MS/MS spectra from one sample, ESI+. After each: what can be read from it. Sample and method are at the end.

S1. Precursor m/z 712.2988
271.096:999[C16H15O4+] 137.060:926[C8H9O2+] 447.162:296 327.122:257[C19H19O5+] 297.111:233[C18H17O4+] 285.111:173[C17H17O4+] 272.100:152 149.060:106[C9H9O2+] 309.113:102[C19H17O4+] 167.070:86[C9H11O3+] 161.060:83[C10H9O2+] 147.044:79[C9H7O2+] 448.164:73 138.063:70
ID: C37H46NO13+; most likely C37H42O13 as [M+NH4]+. No structure assigned. (p = 0.80). Observed at 169 s.

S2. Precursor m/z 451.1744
137.060:999[C8H9O2+] 285.112:195[C17H17O4+ (loss of C9H10O3)] 138.063:77 221.060:51[C15H9O2+] 253.085:43[C16H13O3+ (loss of C10H14O4)] 267.101:43[C17H15O3+ (loss of C9H12O4)] 147.044:39 161.060:39 286.116:39 140.068:37 225.092:26 297.112:24 289.070:24 151.039:24
ID: C26H27O7+; most likely C26H26O7 as [M+H]+. No structure assigned. (p = 0.84). Observed at 162 s.
Structure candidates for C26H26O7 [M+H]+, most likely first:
- COc1cc(C2Oc3cc(OCCO)c4c(c3CC2O)CCc2cc(O)ccc2-4)ccc1O, p=0.50
- something else, p=0.50

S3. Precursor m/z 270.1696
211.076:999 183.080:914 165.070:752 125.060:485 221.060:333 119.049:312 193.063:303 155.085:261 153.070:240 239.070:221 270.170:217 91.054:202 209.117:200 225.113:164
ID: Ion formula C14H24NO4+; adduct and structure open. This scan alone may not settle the call. Observed at 162 s.

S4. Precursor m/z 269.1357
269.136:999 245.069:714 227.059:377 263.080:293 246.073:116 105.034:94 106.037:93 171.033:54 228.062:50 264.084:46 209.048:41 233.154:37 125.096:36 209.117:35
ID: Ion formula C12H22NaO5+; adduct and structure open. This ion alone may not settle the call. Much of the strong signal is not assigned to this ion. Observed at 165 s.

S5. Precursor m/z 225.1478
207.138:999[C13H19O2+ (loss of H2O)] 99.044:396[C5H7O2+ (loss of C8H14O)] 189.091:333 166.123:318 149.096:300[C10H13O+ (loss of C3H8O2)] 165.055:297 208.132:290 137.096:282[C9H13O+ (loss of C4H8O2)] 95.049:193[C6H7O+ (loss of C7H14O2)] 71.049:191[C4H7O+ (loss of C9H14O2)] 93.070:180[C7H9+ (loss of C6H12O3)] 167.107:174[C10H15O2+ (loss of C3H6O)] 189.127:162[C13H17O+ (loss of 2 H2O)] 107.085:159[C8H11+ (loss of C5H10O3)]
ID: C13H21O3+; most likely C13H20O3 as [M+H]+. No structure assigned. (p = 0.89). Observed at 164 s.

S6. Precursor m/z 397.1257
397.126:999[C20H22NaO7+ (precursor)] 162.068:108[C10H10O2+•] 137.060:64[C8H9O2+] 245.068:55 161.060:55[C10H9O2+] 147.044:45[C9H7O2+] 183.065:32[C9H11O4+] 123.044:27[C7H7O2+] 119.049:16[C8H7O+] 263.080:15 121.065:15[C8H9O+] 155.070:14[C8H11O3+] 95.049:14[C6H7O+] 95.085:13[C7H11+]
ID: Tentative composition C20H22NaO7+. (p = 0.74). Observed at 166 s.

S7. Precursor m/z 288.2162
253.143:999 235.132:561 111.080:561[C7H11O+ (loss of C8H19NO3)] 207.138:519[C13H19O2+ (loss of C2H11NO2)] 95.085:446[C7H11+ (loss of C8H19NO4)] 225.148:434[C13H21O3+ (loss of C2H9NO)] 209.117:389 149.096:376[C10H13O+ (loss of C5H17NO3)] 167.107:300 147.044:293 99.044:292[C5H7O2+ (loss of C10H23NO2)] 107.049:289[C7H7O+ (loss of C8H23NO3)] 121.065:286[C8H9O+ (loss of C7H21NO3)] 93.070:284[C7H9+ (loss of C8H21NO4)]
ID: Tentative composition C15H30NO4+. The call may need more than this one scan. (p = 0.50). Observed at 163 s.

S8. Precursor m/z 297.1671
297.166:999[C14H26NaO5+ (precursor)] 95.086:256[C7H11+] 279.159:193 109.065:166[C7H9O+ (loss of C7H17NaO4)] 125.060:147[C7H9O2+ (loss of C7H17NaO3)] 135.081:126[C9H11O+ (loss of C5H15NaO4)] 93.070:119[C7H9+] 107.085:114[C8H11+ (loss of C6H15NaO5)] 111.081:96[C7H11O+ (loss of C7H15NaO4)] 153.091:90[C9H13O2+ (loss of C5H13NaO3)] 261.148:81 167.071:79 159.117:68[C12H15+ (loss of C2H11NaO5)] 175.111:66[C12H15O+ (loss of C2H11NaO4)]
ID: C14H26NaO5+; most likely C14H26O5 as [M+Na]+. No structure assigned. This scan alone may not settle the call. (p = 0.88). Observed at 170 s.

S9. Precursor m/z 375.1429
179.070:999[C10H11O3+ (loss of C10H12O4)] 147.044:364[C9H7O2+] 161.060:255[C10H9O2+] 180.074:108 137.060:101[C8H9O2+] 55.018:80[C3H3O+] 119.049:78[C8H7O+] 133.065:64[C9H9O+] 105.070:42[C8H9+] 167.070:35 148.047:34 203.070:29 162.064:29 177.164:28
ID: C20H23O7+; most likely C20H22O7 as [M+H]+. No structure assigned. (p = 0.75). Observed at 166 s.
Structure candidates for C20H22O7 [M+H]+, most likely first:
- Erythro-Guaiacylglycerol-beta-coniferyl aldehyde ether, COc1cc(C(O)C(CO)Oc2ccc(C=CC=O)cc2OC)ccc1O, p=0.21
- COc1cc(C(O)C(O)COc2ccc(C=CC=O)cc2OC)ccc1O, p=0.12
- something else, p=0.67

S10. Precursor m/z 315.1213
283.096:999[C17H15O4+ (loss of CH4O)] 284.100:244 315.122:242[C18H19O5+ (precursor)] 161.060:241[C10H9O2+ (loss of C8H10O3)] 223.075:202[C15H11O2+ (loss of C3H8O3)] 255.101:152[C16H15O3+ (loss of C2H4O2)] 195.081:100[C14H11O+ (loss of C4H8O4)] 251.070:87[C16H11O3+ (loss of C2H8O2)] 265.086:63[C17H13O3+ (loss of CH6O2)] 268.996:57 131.049:44[C9H7O+ (loss of C9H12O4)] 191.070:40[C11H11O3+ (loss of C7H8O2)] 268.073:38 237.092:38
ID: Tentative composition C18H19O5+. The call may need more than this one scan. (p = 0.53). Observed at 170 s.

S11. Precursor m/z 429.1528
232.071:999[C11H13NaO4+•] 429.152:648[C21H26NaO8+ (precursor)] 293.029:145[C13H9O8+ (loss of C8H17Na)] 145.026:139[C7H6NaO2+] 123.044:130[C7H7O2+] 185.042:128[C6H10NaO5+] 233.075:125 217.047:51[C10H10NaO4+] 307.078:40[C13H16NaO7+ (loss of C8H10O)] 153.018:33 183.029:28 165.018:23 107.049:23 245.078:21
ID: [M+Na]+ of C21H26O8; best candidate, uncertain: COc1cc(C(O)C(CO)Oc2c(OC)cc(C=CCO)cc2OC)ccc1O. (p = 0.55). Observed at 168 s.
Structure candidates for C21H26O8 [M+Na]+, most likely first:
- COc1cc(C(O)C(CO)Oc2c(OC)cc(C=CCO)cc2OC)ccc1O, p=0.55
- COc1ccc(C(O)C(CO)Oc2c(OC)cc(C=CCO)cc2OC)cc1O, p=0.04
- something else, p=0.41

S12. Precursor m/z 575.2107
575.210:999[C29H35O12+ (precursor)] 271.096:741[C16H15O4+] 181.049:608[C9H9O4+] 207.065:471[C11H11O4+] 137.059:304[C8H9O2+] 140.068:267 167.071:210[C9H11O3+] 177.055:204[C10H9O3+] 179.070:129[C10H11O3+] 149.060:118[C9H9O2+] 147.044:115[C9H7O2+] 161.060:103[C10H9O2+] 181.086:81[C10H13O3+] 121.065:53[C8H9O+]
ID: Tentative composition C29H35O12+. (p = 0.57). Observed at 168 s.

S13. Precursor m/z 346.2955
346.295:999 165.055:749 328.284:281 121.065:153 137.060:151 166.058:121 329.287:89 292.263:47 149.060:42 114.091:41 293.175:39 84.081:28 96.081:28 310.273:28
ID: C19H40NO4+; most likely C19H39NO4 as [M+H]+. No structure assigned. Observed at 160 s.

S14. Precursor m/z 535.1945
203.070:999[C12H11O3+] 137.060:653[C8H9O2+] 233.081:579[C13H13O4+] 161.060:329[C10H9O2+] 153.055:261[C8H9O3+] 175.075:256[C11H11O2+] 205.047:234 215.070:221[C13H11O3+] 179.071:215[C10H11O3+] 177.055:197[C10H9O3+] 167.070:192[C9H11O3+] 185.060:188[C12H9O2+] 147.044:177[C9H7O2+] 325.105:168
ID: Tentative composition C30H31O9+. (p = 0.81). Observed at 169 s.
Structure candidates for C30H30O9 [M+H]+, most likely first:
- COc1cc(C2Oc3c(OC)cc(C4Oc5c(OC)cc(C=CC=O)cc5C4CO)cc3C2CO)ccc1O, p=0.20
- something else, p=0.80

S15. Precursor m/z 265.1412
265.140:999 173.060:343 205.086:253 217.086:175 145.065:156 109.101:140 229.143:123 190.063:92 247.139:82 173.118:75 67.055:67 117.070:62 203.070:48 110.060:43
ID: Tentative composition C13H22NaO4+. This ion alone may not settle the call. Observed at 163 s.

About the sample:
Organism or sample type: Mus musculus
Acquired on: Q Exactive
Preparation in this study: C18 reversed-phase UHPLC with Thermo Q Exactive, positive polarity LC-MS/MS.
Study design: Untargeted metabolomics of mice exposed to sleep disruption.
Strain: C57BL/6N
Method: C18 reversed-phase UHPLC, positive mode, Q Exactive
Treatment: sleep disruption (group not specified)
Dataset: ONR MouseStudy
